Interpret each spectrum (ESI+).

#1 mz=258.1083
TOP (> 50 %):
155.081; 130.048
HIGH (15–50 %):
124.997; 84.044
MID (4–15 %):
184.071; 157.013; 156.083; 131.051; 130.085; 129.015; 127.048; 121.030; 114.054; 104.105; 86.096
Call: Tentative composition C8H21NO6P+. RT 19 s.
Peaks: 84.044 C4H6NO+; 86.096 C5H12N+; 104.105 C5H14NO+; 114.054 C5H8NO2+; 124.997 C2H6O4P+; 130.048 C5H8NO3+; 130.085 C6H12NO2+; 155.081 C5H16O3P+; 184.071 C5H15NO4P+ loss of C3H6O2

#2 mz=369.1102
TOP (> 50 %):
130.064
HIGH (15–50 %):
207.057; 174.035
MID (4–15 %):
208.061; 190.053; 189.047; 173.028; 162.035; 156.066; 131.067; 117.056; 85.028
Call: [M+H]+ of C16H20N2O6S, probably 3-Indolylmethyldesulfoglucosinolate, OCC1OC(SC(Cc2c[nH]c3ccccc23)=NO)C(O)C(O)C1O. RT 63 s.
Peaks: 85.028 C4H5O2+; 130.064 C9H8N+ indolylmethyl (quinolinium); 156.066 C7H10NO3+; 162.035 C9H8NS+; 174.035 C10H8NS+; 189.047 C10H9N2S+; 190.053 C7H12NO3S+; 207.057 C10H11N2OS+ (piece *SC(Cc1c[nH]c2ccccc12)=NO)
Possible structures for C16H20N2O6S [M+H]+ (probability): 0.76 3-Indolylmethyldesulfoglucosinolate, OCC1OC(SC(Cc2c[nH]c3ccccc23)=NO)C(O)C(O)C1O; 0.24 something else

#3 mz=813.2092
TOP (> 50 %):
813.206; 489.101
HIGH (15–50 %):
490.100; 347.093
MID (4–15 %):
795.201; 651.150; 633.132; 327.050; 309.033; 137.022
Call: Neutral losses: C6H10O5 to 651.150, C12H20O10 to 489.101. RT 79 s.

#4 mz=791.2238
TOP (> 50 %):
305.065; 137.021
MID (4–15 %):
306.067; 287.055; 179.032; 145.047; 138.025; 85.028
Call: Tentative composition C33H43O22+. Another ion of the same compound would help confirm this. RT 80 s.
Peaks: 85.028 C4H5O2+; 137.021 C7H5O3+; 145.047 C6H9O4+; 179.032 C9H7O4+; 305.065 C15H13O7+

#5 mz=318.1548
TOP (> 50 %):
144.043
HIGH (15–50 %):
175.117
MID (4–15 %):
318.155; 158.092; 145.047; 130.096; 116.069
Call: [M+H]+ of C15H19N5O3; best candidate, uncertain: N-(1H-indolyl-3-carbonyl)-arginine (2), N=C(N)NCCCC(NC(=O)c1c[nH]c2ccccc12)C(=O)O. RT 136 s.
Peaks: 116.069 C5H10NO2+; 130.096 C5H12N3O+; 144.043 C9H6NO+; 158.092 C6H12N3O2+; 175.117 C6H15N4O2+; 318.155 C15H20N5O3+ (precursor)
Possible structures for C15H19N5O3 [M+H]+ (probability): 0.55 N-(1H-indolyl-3-carbonyl)-arginine (2), N=C(N)NCCCC(NC(=O)c1c[nH]c2ccccc12)C(=O)O; 0.45 something else

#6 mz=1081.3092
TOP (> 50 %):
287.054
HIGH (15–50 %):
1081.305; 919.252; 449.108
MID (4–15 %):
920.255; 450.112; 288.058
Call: Tentative composition C48H57O28+. RT 199 s.
Peaks: 287.054 C15H11O6+; 1081.305 C48H57O28+ (precursor)

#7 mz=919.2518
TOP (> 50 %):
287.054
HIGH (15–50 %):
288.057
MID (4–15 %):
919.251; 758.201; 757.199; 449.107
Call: Tentatively COc1cc(C=CC(=O)OCC2OC(Oc3cc4c(OC5OC(CO)C(O)C(O)C5O)cc(O)cc4[o+]c3-c3ccc(O)c(O)c3)C(OC3OCC(O)C(O)C3O)C(O)C2O)ccc1O or a related isomer (C42H47O23, [M]+). Class: Flavonoids. RT 222 s.
Peaks: 287.054 C15H11O6+; 919.251 C42H47O23+ (precursor)
Possible structures for C42H47O23 [M]+ (probability): 0.14 COc1cc(C=CC(=O)OCC2OC(Oc3cc4c(OC5OC(CO)C(O)C(O)C5O)cc(O)cc4[o+]c3-c3ccc(O)c(O)c3)C(OC3OCC(O)C(O)C3O)C(O)C2O)ccc1O; 0.08 COc1cc(C=CC(=O)OCC2OC(OCC3OC(Oc4cc5c(O)cc(O)cc5[o+]c4-c4ccc(O)c(O)c4)C(OCC4OC(O)C(O)C4O)C(O)C3O)C(O)C(O)C2O)ccc1O; 0.07 Cyanidin 3-xylosyl(feruloylglucosyl)galactoside, COc1cc(C=CC(=O)OCC2OC(OCC3OC(Oc4cc5c(O)cc(O)cc5[o+]c4-c4ccc(O)c(O)c4)C(OC4OCC(O)C(O)C4O)C(O)C3O)C(O)C(O)C2O)ccc1O; 0.71 something else

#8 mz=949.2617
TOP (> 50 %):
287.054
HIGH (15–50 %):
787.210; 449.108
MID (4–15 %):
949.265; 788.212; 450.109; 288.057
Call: Tentatively Cyanidin 3-(6''-ferulylsophoroside)-5-glucoside, COc1cc(C=CC(=O)OCC2OC(Oc3cc4c(OC5OC(CO)C(O)C(O)C5O)cc(O)cc4[o+]c3-c3ccc(O)c(O)c3)C(OC3OC(CO)C(O)C(O)C3O)C(O)C2O)ccc1O or a related isomer (C43H49O24, [M]+). Class: Flavonoids. RT 224 s.
Peaks: 287.054 C15H11O6+
Possible structures for C43H49O24 [M]+ (probability): 0.17 COc1cc(C=CC(=O)OCC2OC(OC3C(Oc4cc5c(OC6OC(CO)C(O)C(O)C6O)cc(O)cc5[o+]c4-c4ccc(O)c(O)c4)OC(CO)C(O)C3O)C(O)C(O)C2O)ccc1O; 0.10 Cyanidin 3-(6''-ferulylsophoroside)-5-glucoside, COc1cc(C=CC(=O)OCC2OC(Oc3cc4c(OC5OC(CO)C(O)C(O)C5O)cc(O)cc4[o+]c3-c3ccc(O)c(O)c3)C(OC3OC(CO)C(O)C(O)C3O)C(O)C2O)ccc1O; 0.04 COc1cc(C=CC(=O)OCC2OC(Oc3cc4c(OC5OC(CO)C(O)C(O)C5O)cc(O)cc4[o+]c3-c3ccc(O)c(O)c3)C(OC3OCC(O)C(O)C3O)C(O)C2O)cc(OC)c1O; 0.04 COc1cc(C=CC(=O)OC2C(OC3C(Oc4cc5c(OC6OC(CO)C(O)C(O)C6O)cc(O)cc5[o+]c4-c4ccc(O)c(O)c4)OC(CO)C(O)C3O)OC(CO)C(O)C2O)ccc1O; 0.65 something else

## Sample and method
Source given for the study: food metagenome
Acquired on: maXis
This injection: extract: ethanol-water (19:1); food source: plant; material: red cabbage; method: C18 reverse phase UHPLC, maXis Impact HD, ESI positive, LC-MS/MS
Dataset: GFOP - Food - Italy - Italy plate1
Accession: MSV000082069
